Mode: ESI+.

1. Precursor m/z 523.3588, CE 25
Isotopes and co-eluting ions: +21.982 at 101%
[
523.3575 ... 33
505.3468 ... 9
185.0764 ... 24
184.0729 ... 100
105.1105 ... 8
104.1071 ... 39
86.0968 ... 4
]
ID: The ion is C26H53NO7P+. Likely class: Glycerophospholipids. The selected precursor is its M+1 isotope peak. RT = 175 s

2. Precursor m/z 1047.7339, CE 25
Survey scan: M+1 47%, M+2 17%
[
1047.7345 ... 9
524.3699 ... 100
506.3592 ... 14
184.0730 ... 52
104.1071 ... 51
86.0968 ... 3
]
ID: The ion is C52H109N2O14P2+. RT = 176 s.
Peak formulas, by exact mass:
1047.7345: precursor
506.3592: C26H53NO6P+
184.0730: C5H15NO4P+
104.1071: C5H14NO+

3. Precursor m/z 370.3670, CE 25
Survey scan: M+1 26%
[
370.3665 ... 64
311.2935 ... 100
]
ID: The ion is C23H48NO2+. A better scan would help confirm this. RT = 176 s

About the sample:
Instrument: Thermo Q Exactive Plus Orbitrap
Study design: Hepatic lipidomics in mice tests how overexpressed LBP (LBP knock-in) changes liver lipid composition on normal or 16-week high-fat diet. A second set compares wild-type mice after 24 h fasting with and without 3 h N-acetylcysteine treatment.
Method: positive mode, reversed phase C18
Run type: pooled QC
Sample: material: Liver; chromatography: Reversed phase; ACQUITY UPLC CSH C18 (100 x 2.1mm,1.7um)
Project: Lipidomics study on the effect of LBP protein on hepatic lipid composition in mice
